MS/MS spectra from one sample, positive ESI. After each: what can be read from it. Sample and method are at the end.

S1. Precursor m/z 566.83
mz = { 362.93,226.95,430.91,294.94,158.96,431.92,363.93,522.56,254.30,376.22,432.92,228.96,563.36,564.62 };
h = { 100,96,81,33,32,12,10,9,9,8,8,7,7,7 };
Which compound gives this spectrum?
Reads as inorganic or metal-containing ion. This scan alone may not settle the call. Confidence 0.50. tR 741 s.

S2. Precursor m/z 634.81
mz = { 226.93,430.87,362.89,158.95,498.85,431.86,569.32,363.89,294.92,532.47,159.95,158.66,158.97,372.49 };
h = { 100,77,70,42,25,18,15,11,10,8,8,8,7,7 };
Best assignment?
Reads as inorganic or metal-containing ion. This scan alone may not settle the call. Confidence 0.74. tR 751 s.

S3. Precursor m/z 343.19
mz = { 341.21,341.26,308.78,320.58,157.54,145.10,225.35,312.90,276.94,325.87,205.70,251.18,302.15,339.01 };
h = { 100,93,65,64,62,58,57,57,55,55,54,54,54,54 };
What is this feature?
Best ion formula, uncertain: C14H32O7P+. The call may need more than this one scan. tR 453 s.

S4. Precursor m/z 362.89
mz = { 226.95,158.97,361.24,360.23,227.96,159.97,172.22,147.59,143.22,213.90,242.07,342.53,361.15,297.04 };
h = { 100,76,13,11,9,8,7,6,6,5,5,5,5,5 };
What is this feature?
Reads as inorganic or metal-containing ion. This scan alone may not settle the call. Confidence 0.69. tR 634 s.

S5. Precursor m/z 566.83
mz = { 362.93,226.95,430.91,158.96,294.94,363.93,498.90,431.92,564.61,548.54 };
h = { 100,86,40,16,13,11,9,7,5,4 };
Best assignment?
Reads as inorganic or metal-containing ion. This scan alone may not settle the call. Confidence 0.56. tR 708 s.

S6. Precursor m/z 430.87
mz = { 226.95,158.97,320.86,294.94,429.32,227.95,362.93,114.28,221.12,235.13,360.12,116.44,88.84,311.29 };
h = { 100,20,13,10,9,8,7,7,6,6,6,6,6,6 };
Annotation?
Reads as inorganic or metal-containing ion. This scan alone may not settle the call. Confidence 0.70. tR 694 s.

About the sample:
Organism: Cyanobacteria
Instrument: maXis
Preparation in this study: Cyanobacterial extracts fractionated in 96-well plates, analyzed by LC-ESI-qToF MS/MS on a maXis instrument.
This injection: method: LC-ESI-qToF MS/MS, maXis
Study: Cyanobacteria
